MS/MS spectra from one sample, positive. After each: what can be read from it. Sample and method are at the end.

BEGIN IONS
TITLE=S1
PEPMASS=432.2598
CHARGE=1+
69.0701 10 C5H9+
76.0395 40
81.0700 34 C6H9+
83.0492 12 C5H7O+
93.0698 19 C7H9+
95.0854 26 C7H11+
105.0698 13 C8H9+
107.0854 24 C8H11+
109.1011 24 C8H13+
119.0854 19 C9H11+
121.1011 23 C9H13+
123.1167 13 C9H15+
133.1010 18 C10H13+
135.1167 28 C10H15+
147.1167 28 C11H15+
149.1325 14 C11H17+
158.0812 23 C7H12NO3+
161.1324 16 C12H17+
163.1480 15 C12H19+
175.1480 10 C13H19+
201.1637 22 C15H21+
203.1793 11 C15H23+
215.1794 23 C16H23+
229.1947 10 C17H25+
321.2571 33
339.2682 40
414.3000 100
415.3035 11
END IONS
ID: The ion is C21H38NO8+. RT 286 s.

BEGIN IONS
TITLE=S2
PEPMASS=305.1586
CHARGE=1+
57.0703 7 C4H9+
81.0701 2
106.0861 3
129.0182 100 C5H5O4+
139.0026 23
147.0288 8 C5H7O5+
157.0132 57 C6H5O5+
185.0805 30 C9H13O4+
240.9106 2
305.1570 2 precursor
END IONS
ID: Tentatively 5-butoxy-3-butoxycarbonyl-3-hydroxy-5-oxopentanoic acid, CCCCOC(=O)CC(O)(CC(=O)O)C(=O)OCCCC or a related isomer (C14H24O7, [M+H]+). Likely class: Carboxylic acids and derivatives. RT 290 s.
Candidates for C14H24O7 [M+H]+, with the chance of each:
  5-butoxy-3-butoxycarbonyl-3-hydroxy-5-oxopentanoic acid, CCCCOC(=O)CC(O)(CC(=O)O)C(=O)OCCCC: 0.36
  1,3-Dibutyl citrate, CCCCOC(=O)CC(O)(CC(=O)OCCCC)C(=O)O: 0.22
  CCCCOC(=O)CC(O)(CC(=O)OCC)C(=O)OCC: 0.03
  other: 0.39

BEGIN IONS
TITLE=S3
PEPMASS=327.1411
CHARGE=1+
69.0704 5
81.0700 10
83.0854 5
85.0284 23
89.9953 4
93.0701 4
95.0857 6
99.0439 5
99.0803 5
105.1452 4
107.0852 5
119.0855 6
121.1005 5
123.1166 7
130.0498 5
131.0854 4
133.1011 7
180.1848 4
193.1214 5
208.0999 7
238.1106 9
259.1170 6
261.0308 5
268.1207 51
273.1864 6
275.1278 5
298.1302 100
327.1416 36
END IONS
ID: The ion is C14H24NaO7+. A better scan would help confirm this. Much of the strong signal is not assigned to this ion. RT 291 s.

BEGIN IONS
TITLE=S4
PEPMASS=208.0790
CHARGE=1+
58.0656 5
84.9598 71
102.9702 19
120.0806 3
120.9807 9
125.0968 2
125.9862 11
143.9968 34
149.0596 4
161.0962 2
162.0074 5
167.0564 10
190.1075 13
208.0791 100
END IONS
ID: Small ions: 58.0656 C3H8N+. RT 294 s.

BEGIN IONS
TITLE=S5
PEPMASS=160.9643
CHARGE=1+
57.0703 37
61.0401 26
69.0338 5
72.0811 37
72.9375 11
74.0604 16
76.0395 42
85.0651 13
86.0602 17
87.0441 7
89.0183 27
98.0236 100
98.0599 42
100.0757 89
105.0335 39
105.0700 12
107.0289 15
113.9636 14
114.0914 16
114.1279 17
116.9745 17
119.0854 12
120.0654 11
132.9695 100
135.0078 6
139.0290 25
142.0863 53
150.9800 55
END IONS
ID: Mass differences fit CO to 132.9695, CO2 to 116.9745. RT 298 s.

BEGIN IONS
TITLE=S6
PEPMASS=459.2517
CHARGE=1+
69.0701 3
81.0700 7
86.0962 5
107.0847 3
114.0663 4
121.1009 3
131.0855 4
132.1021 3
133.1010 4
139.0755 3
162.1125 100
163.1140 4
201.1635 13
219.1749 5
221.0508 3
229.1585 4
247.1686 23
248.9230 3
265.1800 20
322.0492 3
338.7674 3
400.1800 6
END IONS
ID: Small ions: 162.1125 C7H16NO3+, 86.0962 C5H12N+, 81.0700 C6H9+. Ranked ion formulas (unconfirmed): C22H39N2O6S+ (83% of fragment height). RT 298 s.

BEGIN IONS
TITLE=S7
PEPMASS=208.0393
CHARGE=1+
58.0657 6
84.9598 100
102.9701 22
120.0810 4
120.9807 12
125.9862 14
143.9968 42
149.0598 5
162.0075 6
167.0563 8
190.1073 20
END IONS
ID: Reads as calcium adduct ion (CaC7H10N3O2+). RT 303 s.

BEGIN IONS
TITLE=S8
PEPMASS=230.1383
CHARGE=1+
57.0338 12 C3H5O+
70.0655 80 C4H8N+
81.0701 22 C6H9+
83.0860 14 C6H11+
88.9524 13
97.0647 13 C6H9O+
107.0854 15 C8H11+
114.0675 14
118.0862 13 C5H12NO2+
119.0865 15 C9H11+
125.1076 23
126.0912 51 C7H12NO+
133.1014 18 C10H13+ loss of CH7NO4
147.0250 67
147.1173 27
165.1277 26
170.7933 14
184.1118 18
185.1286 52
230.1394 100 precursor
END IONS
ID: Likely formula C11H19NO4 ([M+H]+, ion C11H20NO4+). A better scan would help confirm this. RT 304 s.
Candidates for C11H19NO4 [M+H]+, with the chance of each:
  Boc-isonipecotic acid, CC(C)(C)OC(=O)N1CCC(C(=O)O)CC1: 0.13
  other: 0.87

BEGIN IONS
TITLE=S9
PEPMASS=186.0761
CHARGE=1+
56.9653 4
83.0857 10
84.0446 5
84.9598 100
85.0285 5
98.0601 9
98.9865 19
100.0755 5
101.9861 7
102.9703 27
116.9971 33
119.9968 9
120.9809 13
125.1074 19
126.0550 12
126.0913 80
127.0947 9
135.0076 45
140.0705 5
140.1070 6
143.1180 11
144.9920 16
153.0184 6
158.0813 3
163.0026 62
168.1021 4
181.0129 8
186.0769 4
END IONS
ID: The ion is C8H12NO4+. Another ion of the same compound would help confirm this. Much of the strong signal is not assigned to this ion. RT 305 s.

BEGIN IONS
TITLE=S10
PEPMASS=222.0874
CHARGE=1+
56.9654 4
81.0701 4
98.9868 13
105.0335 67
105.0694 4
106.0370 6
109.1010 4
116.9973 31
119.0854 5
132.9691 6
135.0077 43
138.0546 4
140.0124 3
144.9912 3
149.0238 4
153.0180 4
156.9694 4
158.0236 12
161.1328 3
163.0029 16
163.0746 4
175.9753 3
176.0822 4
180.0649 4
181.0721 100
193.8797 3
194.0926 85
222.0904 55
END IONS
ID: Mass differences fit CO to 194.0926. Small ions: 119.0854 C9H11+. RT 305 s.

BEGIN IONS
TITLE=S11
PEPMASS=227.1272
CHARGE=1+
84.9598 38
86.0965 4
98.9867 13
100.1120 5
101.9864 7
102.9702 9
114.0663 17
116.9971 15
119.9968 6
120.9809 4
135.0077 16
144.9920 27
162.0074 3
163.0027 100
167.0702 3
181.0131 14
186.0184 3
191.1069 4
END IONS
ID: Tentative composition C12H19O4+. This spectrum alone may not be enough to confirm it. Much of the strong signal is not assigned to this ion. RT 305 s.

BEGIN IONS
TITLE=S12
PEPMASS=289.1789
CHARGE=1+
57.0340 48 C3H5O+
61.0401 4
80.9483 4
81.0701 7 C6H9+
85.0648 19 C5H9O+
88.0756 5
99.0805 14 C6H11O+
102.0550 11
113.0961 25 C7H13O+
116.0706 32
123.1167 4 C9H15+
137.0962 8 C9H13O+
147.1169 4
149.0959 13 C10H13O+
165.0910 75 C10H13O2+
175.1128 6
187.1124 5 C13H15O+
189.0907 13 C12H13O2+
189.1271 23 C13H17O+
199.1118 14 C14H15O+ loss of C4H10O2
205.1225 34 C13H17O2+ loss of C5H8O
217.1227 100 C14H17O2+ loss of C4H8O
218.1264 5
229.1435 4
256.1461 4
261.1495 4 C16H21O3+ loss of C2H4
271.1685 25 C18H23O2+ loss of H2O
289.1812 25 precursor
END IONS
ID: Tentative composition C18H25O3+. RT 306 s.

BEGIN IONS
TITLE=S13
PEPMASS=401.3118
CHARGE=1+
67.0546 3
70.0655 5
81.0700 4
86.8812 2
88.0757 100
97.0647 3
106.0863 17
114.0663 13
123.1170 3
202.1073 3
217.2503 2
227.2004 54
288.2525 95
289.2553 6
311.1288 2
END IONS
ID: Ranked ion formulas (unconfirmed): C20H41N4O4+ (87% of fragment height). If right, neutral C20H40N4O4, [M+H]+. If C20H41N4O4+: main product ions: 288.2525 C16H34NO3+, 227.2004 C14H27O2+, 114.0663 C4H8N3O+, 106.0863 C4H12NO2+, 88.0757 C4H10NO+, 70.0655 C4H8N+. RT 310 s.

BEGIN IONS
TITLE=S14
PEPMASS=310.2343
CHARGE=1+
54.9658 4
64.0972 4
67.0546 6 C5H7+
80.9480 8
81.0700 19 C6H9+
85.0285 100 C4H5O2+
93.0697 6 C7H9+
95.0854 6 C7H11+
121.1012 11 C9H13+
131.0857 6 C10H11+
138.8948 5
209.1171 27
257.9064 5
293.1756 6
310.2348 30 precursor
END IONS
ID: Tentatively Lauryl diethanolamide, CCCCCCCCCCCC(=O)N(CCO)CCO or a related isomer (C16H33NO3, [M+Na]+). Likely class: Fatty Acyls. Another ion of the same compound would help confirm this. RT 311 s.

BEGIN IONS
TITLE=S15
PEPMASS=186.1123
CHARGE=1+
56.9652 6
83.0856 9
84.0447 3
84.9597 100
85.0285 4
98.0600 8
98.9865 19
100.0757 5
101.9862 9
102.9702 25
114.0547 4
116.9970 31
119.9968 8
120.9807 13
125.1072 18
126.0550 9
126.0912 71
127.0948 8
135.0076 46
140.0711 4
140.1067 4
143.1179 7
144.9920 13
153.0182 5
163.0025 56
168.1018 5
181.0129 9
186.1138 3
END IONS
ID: Tentative composition C9H16NO3+. This spectrum alone may not be enough to confirm it. Much of the strong signal is not assigned to this ion. RT 319 s.

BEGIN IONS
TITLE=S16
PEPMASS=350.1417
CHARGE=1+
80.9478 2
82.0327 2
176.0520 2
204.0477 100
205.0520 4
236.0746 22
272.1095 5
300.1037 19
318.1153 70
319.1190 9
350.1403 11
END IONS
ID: Mass differences fit CH4O to 318.1153. Ranked ion formulas (unconfirmed): C18H24NO4S+ (74% of fragment height); C12H25NNaO9+ (65% of fragment height). If right, neutral C18H23NO4S, [M+H]+. If C18H24NO4S+: fragment formulas: 318.1153 C17H20NO3S+, 272.1095 C16H18NOS+, 236.0746 C12H14NO2S+, 204.0477 C11H10NOS+. RT 323 s.

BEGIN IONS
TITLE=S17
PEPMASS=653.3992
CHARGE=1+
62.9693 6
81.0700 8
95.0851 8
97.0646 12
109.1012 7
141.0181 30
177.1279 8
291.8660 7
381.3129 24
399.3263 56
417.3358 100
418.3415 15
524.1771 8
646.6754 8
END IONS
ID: Small ions: 109.1012 C8H13+, 97.0646 C6H9O+, 95.0851 C7H11+, 81.0700 C6H9+. Ranked ion formulas (unconfirmed): C37H58NaO8+ (81% of fragment height). RT 325 s.

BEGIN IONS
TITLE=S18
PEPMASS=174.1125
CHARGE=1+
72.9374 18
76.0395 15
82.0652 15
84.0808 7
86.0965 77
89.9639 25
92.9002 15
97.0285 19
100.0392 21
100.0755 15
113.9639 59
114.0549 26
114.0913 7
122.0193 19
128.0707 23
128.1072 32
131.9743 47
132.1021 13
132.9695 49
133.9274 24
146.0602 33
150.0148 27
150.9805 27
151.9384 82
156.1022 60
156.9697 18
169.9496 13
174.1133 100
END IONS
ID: Likely formula C8H15NO3 ([M+H]+, ion C8H16NO3+). Much of the strong signal is not assigned to this ion. RT 344 s.

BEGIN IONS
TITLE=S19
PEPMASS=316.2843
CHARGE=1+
57.0703 3
70.0654 12 C4H8N+
71.0860 3
88.0758 100 C4H10NO+
105.0334 3
106.0862 19 C4H12NO2+
149.0594 9
232.9276 4
250.9387 8
255.2320 34 C16H31O2+ loss of C2H7NO
256.2355 2
316.2845 26 precursor
END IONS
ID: Tentatively N,N-bis(2-hydroxyethyl)tetradecanamide, CCCCCCCCCCCCCC(=O)N(CCO)CCO or a related isomer (C18H37NO3, [M+H]+). Likely class: Fatty Acyls. RT 347 s.
Candidates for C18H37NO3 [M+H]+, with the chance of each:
  N,N-bis(2-hydroxyethyl)tetradecanamide, CCCCCCCCCCCCCC(=O)N(CCO)CCO: 0.56
  other: 0.44

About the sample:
Source: Homo sapiens
MS platform: Q Exactive
Sample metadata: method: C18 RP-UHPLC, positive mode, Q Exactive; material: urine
Dataset: IIN - Seed Urine Data
Tags: Urine, Diabetes, Human
